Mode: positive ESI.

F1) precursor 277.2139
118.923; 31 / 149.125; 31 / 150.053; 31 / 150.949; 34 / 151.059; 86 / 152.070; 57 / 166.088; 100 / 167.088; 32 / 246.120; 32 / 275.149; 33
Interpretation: Ion formula C16H30NaO2+; adduct and structure open. Another ion of the same compound would help confirm this. Some main peaks are unassigned, so the spectrum may be mixed. Retention time: 9.3 min.

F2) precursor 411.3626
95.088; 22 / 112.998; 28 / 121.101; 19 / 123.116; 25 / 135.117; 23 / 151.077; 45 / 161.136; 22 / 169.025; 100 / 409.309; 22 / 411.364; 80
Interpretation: Tentative composition C29H47O+. Some main peaks are unassigned, so the spectrum may be mixed. Retention time: 9.3 min.

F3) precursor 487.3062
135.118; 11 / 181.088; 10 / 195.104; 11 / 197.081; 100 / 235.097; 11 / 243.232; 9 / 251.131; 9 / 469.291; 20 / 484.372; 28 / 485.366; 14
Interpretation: Tentative composition C29H43O6+. Estimated probability 0.81. Retention time: 9.3 min.
Peak formulas, by exact mass: 469.291 = C29H41O5+ (loss of H2O) | 243.232 = C15H31O2+ | 235.097 = C13H15O4+ | 197.081 = C10H13O4+

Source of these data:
Species: Mus musculus
Instrument: maXis
Preparation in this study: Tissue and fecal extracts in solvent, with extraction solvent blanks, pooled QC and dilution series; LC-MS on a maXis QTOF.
Treatment: control with PIC
Material: cecum
Title: CalTech murine model autism study
Keywords: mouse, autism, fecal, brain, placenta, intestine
